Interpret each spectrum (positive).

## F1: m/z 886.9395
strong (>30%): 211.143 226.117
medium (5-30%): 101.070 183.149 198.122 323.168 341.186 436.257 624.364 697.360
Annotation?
No formula scored well. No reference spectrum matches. It comes off at 299 s.

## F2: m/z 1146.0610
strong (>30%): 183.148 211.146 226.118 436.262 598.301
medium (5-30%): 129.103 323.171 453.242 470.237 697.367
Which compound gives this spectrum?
Small ions: 129.103 C6H13N2O+. No formula scored well. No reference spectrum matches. It comes off at 301 s.

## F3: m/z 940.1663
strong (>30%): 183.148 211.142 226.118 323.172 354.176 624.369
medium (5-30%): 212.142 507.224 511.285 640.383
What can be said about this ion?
No formula scored well. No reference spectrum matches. It comes off at 302 s.

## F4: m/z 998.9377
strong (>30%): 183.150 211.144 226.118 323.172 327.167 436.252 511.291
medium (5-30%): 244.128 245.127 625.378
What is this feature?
No formula scored well. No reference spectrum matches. It comes off at 308 s.

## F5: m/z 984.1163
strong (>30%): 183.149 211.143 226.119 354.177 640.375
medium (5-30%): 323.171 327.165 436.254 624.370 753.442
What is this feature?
No formula scored well. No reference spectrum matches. It comes off at 310 s.

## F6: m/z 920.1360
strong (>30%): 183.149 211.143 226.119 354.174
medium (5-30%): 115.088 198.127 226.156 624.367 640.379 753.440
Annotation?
No formula scored well. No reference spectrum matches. It comes off at 323 s.

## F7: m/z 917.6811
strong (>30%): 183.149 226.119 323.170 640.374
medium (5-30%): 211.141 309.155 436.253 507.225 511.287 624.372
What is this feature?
No formula scored well. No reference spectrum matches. It comes off at 325 s.

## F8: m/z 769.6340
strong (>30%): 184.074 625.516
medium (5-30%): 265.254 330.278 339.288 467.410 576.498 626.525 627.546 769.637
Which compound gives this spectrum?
No formula scored well. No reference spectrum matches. It comes off at 519 s.

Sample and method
Organism or sample type: Homo sapiens
Acquired on: maXis
Method: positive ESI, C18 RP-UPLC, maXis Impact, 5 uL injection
Clinical group: healthy
Material: breast milk
Extract: methanol-water (4:1)
